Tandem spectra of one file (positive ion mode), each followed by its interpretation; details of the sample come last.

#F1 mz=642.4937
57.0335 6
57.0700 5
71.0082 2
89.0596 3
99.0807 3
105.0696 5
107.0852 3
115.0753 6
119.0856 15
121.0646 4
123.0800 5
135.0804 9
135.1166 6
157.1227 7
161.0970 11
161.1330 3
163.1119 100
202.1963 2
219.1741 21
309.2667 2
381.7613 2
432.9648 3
Best ion formula, uncertain: C36H68NO8+. It comes off at 22.4 min.
Fragment ions: 57.0335 C3H5O+ | 57.0700 C4H9+ | 105.0696 C8H9+ | 115.0753 C6H11O2+ | 119.0856 C9H11+ | 123.0800 C8H11O+ | 135.0804 C9H11O+ | 135.1166 C10H15+ | 157.1227 C9H17O2+ | 161.0970 C11H13O+ | 163.1119 C11H15O+ | 219.1741 C15H23O+

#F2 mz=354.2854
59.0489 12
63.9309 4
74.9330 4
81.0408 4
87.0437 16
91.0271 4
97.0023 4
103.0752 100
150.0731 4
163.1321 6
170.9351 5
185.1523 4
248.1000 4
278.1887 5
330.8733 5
Likely formula C17H36O6 ([M+NH4]+, ion C17H40NO6+). It comes off at 24.2 min.
Candidates for C17H36O6 [M+NH4]+, with the chance of each: CCCCOCCOCCOCOCCOCCOCCCC (0.42) | none of these (0.58)
Fragment ions: 59.0489 C3H7O+ | 87.0437 C4H7O2+ | 103.0752 C5H11O2+ | 163.1321 C8H19O3+

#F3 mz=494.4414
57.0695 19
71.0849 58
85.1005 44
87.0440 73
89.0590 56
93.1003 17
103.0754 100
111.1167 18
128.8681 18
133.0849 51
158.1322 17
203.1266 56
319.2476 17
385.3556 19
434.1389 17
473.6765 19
Fragments with one fitting formula: 111.1167 C8H15+, 103.0754 C5H11O2+, 87.0440 C4H7O2+, 57.0695 C4H9+. It comes off at 21.6 min.

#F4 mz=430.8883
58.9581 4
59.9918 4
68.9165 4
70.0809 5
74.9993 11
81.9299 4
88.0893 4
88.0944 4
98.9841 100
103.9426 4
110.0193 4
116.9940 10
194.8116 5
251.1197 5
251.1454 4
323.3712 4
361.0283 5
Reads as inorganic or metal-containing ion. It comes off at 27.0 min.

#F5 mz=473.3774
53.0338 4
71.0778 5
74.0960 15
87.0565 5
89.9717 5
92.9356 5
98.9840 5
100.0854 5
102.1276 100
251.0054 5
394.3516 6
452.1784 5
Ranked ion formulas (unconfirmed): C26H53N2O3S+ (score 0.13, explains 38%). Fragments with one fitting formula: 102.1276 C6H16N+, 74.0960 C4H12N+. It comes off at 24.7 min.

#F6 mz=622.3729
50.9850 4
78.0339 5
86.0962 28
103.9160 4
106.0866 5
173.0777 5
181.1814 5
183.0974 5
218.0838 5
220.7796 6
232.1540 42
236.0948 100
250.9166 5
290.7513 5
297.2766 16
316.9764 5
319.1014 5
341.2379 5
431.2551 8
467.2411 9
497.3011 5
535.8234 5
Fragments with one fitting formula: 86.0962 C5H12N+, 78.0339 C5H4N+. Commonly read as 86.0962 (leucine or isoleucine immonium), though other structures fit. It comes off at 23.0 min.

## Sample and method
Source given for the study: environmental samples
Mass spectrometer: Q Exactive
Preparation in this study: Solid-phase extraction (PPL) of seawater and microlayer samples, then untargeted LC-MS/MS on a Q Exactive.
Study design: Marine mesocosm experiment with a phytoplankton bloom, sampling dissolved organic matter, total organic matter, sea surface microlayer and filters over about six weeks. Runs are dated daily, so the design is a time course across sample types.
Sample: extract: solid-phase extraction (PPL); material: filter; setting: seaspray mesocosm
Title: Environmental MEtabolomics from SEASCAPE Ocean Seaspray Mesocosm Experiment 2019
